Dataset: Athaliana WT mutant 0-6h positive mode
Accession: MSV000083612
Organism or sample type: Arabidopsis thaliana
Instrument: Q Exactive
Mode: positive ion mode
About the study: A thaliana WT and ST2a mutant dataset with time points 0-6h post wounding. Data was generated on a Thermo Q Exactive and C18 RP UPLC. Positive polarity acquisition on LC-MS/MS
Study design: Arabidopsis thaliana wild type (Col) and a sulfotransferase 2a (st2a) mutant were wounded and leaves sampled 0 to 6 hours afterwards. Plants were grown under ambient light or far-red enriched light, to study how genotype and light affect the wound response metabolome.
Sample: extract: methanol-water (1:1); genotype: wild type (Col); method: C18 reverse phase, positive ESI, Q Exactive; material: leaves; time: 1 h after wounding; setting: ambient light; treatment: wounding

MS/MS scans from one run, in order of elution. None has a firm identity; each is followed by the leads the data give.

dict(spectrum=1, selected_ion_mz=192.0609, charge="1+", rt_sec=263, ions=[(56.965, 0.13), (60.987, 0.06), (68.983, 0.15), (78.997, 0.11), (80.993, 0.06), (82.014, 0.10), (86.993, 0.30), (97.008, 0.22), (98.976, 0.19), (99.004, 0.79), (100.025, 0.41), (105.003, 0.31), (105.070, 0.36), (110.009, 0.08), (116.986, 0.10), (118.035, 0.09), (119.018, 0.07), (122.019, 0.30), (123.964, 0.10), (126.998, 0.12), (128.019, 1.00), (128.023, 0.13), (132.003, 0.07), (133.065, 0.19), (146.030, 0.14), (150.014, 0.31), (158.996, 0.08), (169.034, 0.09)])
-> Losses from the precursor: C3H6 to 150.014. Low-mass fragments fit 105.070 C8H9+. Formula: undetermined. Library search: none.

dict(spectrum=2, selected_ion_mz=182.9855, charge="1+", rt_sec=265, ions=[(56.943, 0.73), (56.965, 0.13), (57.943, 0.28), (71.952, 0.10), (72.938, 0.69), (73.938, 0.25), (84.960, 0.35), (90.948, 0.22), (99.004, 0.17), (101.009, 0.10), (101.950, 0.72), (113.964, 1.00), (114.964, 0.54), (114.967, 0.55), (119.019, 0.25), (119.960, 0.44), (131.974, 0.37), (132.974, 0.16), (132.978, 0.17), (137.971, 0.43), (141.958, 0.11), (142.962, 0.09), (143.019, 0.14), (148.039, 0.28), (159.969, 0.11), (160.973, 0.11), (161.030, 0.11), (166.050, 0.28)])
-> Likely inorganic or metal-containing ion.

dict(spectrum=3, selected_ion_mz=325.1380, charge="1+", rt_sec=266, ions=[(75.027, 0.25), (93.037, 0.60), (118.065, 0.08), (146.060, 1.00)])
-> Low-mass fragments fit 118.065 C8H8N+. Tentative formulas, best first: C16H25N2OS2+ (score 0.17, explains 66%). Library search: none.

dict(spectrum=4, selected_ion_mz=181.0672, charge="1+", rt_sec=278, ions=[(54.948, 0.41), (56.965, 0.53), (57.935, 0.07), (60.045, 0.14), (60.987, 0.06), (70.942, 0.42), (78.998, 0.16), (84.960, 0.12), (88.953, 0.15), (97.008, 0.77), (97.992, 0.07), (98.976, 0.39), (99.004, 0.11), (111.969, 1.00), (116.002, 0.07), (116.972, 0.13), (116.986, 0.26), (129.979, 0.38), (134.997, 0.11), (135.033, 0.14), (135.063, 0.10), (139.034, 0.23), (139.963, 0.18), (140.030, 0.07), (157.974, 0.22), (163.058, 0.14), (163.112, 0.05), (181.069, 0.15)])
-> Losses from the precursor: H2O to 163.058, CH2O2 to 135.063. Formula: undetermined. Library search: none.

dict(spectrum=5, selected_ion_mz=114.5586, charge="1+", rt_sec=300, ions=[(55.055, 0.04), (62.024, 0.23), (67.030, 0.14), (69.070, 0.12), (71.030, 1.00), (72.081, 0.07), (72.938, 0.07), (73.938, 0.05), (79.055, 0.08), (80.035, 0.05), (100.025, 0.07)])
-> Formula: undetermined. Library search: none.

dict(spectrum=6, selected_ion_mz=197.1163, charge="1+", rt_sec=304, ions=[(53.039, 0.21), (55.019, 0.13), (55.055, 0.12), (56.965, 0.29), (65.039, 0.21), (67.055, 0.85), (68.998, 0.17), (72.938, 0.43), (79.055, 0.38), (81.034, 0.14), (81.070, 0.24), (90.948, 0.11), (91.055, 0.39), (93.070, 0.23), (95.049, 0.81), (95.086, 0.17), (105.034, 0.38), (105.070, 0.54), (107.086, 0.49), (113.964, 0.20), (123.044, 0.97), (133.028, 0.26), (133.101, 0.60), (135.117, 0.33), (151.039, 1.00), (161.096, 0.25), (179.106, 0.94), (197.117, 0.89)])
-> Composition C11H17O3+; not identified further.
Annotated peaks: 53.039: C4H5+ (loss of C7H12O3); 55.019: C3H3O+ (loss of C8H14O2); 55.055: C4H7+ (loss of C7H10O3); 65.039: C5H5+ (loss of C6H12O3); 67.055: C5H7+ (loss of C6H10O3); 68.998: C3HO2+ (loss of C8H16O); 79.055: C6H7+ (loss of C5H10O3); 81.034: C5H5O+ (loss of C6H12O2); 81.070: C6H9+ (loss of C5H8O3); 91.055: C7H7+ (loss of C4H10O3); 93.070: C7H9+ (loss of C4H8O3); 95.049: C6H7O+ (loss of C5H10O2); 95.086: C7H11+ (loss of C4H6O3); 105.034: C7H5O+ (loss of C4H12O2); 105.070: C8H9+ (loss of C3H8O3); 107.086: C8H11+ (loss of C3H6O3); 123.044: C7H7O2+ (loss of C4H10O); 133.101: C10H13+ (loss of CH2O2 + H2O); 135.117: C10H15+ (loss of CH2O3); 161.096: C11H13O+ (loss of 2 H2O); 179.106: C11H15O2+ (loss of H2O); 197.117: C11H17O3+ precursor

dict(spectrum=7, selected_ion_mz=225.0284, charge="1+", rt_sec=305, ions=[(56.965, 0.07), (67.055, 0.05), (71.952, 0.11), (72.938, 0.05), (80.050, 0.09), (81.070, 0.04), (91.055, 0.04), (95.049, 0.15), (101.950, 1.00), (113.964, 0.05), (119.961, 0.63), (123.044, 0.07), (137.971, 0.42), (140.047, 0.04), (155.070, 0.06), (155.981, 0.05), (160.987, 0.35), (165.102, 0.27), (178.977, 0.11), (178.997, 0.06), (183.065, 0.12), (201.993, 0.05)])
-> Likely inorganic or metal-containing ion. This scan alone may not settle the call.

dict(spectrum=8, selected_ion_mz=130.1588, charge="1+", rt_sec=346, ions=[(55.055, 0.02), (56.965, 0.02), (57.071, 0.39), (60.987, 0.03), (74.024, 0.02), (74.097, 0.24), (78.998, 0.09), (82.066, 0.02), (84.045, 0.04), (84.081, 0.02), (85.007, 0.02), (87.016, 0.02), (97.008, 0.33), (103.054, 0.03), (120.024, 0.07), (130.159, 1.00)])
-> Best ion formula, uncertain: C8H20N+.
Annotated peaks: 55.055: C4H7+ (loss of C4H13N); 57.071: C4H9+ (loss of C4H11N); 74.097: C4H12N+ (loss of C4H8); 130.159: C8H20N+ precursor

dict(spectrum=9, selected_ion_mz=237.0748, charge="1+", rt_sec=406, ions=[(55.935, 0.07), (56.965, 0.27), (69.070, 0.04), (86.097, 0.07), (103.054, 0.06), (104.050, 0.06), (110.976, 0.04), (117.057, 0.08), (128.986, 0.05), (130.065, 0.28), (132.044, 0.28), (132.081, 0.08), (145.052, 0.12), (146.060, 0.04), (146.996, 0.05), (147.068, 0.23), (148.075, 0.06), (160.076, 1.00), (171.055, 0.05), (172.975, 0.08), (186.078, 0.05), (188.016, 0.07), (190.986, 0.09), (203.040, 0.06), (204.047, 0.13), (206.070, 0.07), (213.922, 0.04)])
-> Low-mass fragments fit 132.081 C9H10N+, 130.065 C9H8N+, 104.050 C7H6N+, 103.054 C8H7+, 86.097 C5H12N+. Formula: undetermined. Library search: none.

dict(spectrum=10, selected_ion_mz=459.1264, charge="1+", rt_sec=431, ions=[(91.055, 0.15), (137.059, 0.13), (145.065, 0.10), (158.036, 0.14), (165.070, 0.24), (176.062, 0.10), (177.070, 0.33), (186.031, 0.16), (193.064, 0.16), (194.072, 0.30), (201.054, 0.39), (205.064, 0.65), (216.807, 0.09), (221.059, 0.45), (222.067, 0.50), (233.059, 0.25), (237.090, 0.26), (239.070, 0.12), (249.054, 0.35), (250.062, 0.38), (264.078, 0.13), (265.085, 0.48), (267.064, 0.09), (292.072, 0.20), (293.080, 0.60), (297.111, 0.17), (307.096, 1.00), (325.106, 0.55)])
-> C23H23O10+; most likely C23H22O10 as [M+H]+. No structure assigned.

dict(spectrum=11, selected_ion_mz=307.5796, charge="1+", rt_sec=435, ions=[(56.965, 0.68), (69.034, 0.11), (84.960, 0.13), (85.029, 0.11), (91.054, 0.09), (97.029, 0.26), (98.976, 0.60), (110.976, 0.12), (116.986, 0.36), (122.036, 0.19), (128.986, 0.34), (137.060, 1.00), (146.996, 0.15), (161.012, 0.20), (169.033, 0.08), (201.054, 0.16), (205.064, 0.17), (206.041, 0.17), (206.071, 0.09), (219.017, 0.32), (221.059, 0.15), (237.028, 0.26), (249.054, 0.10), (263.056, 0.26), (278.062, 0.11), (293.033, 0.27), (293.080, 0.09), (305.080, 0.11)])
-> Low-mass fragments fit 97.029 C5H5O2+, 91.054 C7H7+, 85.029 C4H5O2+, 69.034 C4H5O+. Formula: undetermined. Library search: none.

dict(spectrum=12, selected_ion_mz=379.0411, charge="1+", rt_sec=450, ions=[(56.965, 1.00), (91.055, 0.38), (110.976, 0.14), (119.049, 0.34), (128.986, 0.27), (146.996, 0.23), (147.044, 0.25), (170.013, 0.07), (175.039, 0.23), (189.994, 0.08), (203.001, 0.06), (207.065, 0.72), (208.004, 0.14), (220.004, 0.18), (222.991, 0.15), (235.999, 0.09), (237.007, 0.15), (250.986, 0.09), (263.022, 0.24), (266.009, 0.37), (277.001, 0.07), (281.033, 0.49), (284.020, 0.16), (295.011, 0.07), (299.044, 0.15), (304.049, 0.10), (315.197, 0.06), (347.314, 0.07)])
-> Composition C15H16KO9+; not identified further. Another ion of the same compound would help confirm this. Much of the strong signal is not assigned to this ion.

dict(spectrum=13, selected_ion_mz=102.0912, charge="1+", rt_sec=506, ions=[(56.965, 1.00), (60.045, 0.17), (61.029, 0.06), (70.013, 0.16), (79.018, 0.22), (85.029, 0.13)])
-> Best ion formula, uncertain: C5H12NO+. The call may need more than this one scan. Much of the strong signal is not assigned to this ion.

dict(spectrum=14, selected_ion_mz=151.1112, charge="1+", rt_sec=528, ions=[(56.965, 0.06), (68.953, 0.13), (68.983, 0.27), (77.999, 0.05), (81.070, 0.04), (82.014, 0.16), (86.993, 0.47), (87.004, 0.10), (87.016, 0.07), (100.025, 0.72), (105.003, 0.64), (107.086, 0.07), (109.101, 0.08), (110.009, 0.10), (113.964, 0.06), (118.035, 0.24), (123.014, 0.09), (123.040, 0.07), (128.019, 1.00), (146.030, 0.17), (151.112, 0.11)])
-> Best ion formula, uncertain: C10H15O+. Possibly formed in the source. Much of the strong signal is not assigned to this ion.

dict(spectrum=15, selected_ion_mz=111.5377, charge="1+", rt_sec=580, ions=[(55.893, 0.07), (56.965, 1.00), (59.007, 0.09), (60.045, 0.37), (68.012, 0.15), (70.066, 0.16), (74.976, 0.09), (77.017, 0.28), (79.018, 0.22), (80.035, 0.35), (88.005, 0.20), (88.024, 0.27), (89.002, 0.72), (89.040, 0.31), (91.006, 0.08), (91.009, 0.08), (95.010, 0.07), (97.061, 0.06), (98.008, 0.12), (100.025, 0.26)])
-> Formula: undetermined. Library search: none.

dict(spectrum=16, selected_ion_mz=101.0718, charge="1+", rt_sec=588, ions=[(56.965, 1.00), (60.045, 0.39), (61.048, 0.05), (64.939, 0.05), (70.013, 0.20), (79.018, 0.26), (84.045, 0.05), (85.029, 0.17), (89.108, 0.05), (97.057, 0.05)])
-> Low-mass fragments fit 84.045 C4H6NO+, 60.045 C2H6NO+. Formula: undetermined. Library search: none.

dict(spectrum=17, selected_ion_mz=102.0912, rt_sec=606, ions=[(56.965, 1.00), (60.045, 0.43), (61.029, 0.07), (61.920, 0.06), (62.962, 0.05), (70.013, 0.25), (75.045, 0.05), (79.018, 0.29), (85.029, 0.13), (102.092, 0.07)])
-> Best ion formula, uncertain: C5H12NO+. The call may need more than this one scan. Much of the strong signal is not assigned to this ion.

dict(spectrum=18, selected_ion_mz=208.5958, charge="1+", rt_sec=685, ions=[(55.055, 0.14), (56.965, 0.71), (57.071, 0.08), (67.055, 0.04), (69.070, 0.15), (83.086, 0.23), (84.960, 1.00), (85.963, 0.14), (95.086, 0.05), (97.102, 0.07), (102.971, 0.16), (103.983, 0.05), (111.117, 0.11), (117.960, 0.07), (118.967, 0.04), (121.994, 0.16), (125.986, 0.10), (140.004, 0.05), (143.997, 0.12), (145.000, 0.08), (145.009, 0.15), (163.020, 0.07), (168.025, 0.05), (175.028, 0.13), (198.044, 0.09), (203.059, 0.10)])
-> Formula: undetermined. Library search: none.

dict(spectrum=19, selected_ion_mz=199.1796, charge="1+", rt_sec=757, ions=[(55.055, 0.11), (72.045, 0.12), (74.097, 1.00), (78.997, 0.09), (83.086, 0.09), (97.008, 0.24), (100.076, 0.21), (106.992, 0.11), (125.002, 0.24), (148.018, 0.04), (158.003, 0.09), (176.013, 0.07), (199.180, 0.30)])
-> C11H23N2O+; most likely C11H22N2O as [M+H]+. No structure assigned.
Annotated peaks: 55.055: C4H7+ (loss of C7H16N2O); 72.045: C3H6NO+ (loss of C8H17N); 74.097: C4H12N+ (loss of C7H11NO); 83.086: C6H11+ (loss of C5H12N2O); 100.076: C5H10NO+ (loss of C6H13N); 199.180: C11H23N2O+ precursor
Candidates for C11H22N2O [M+H]+, with the chance of each: 0.13 3-cyclohexyl-1,1-diethylurea, CCN(CC)C(=O)NC1CCCCC1; 0.87 something else
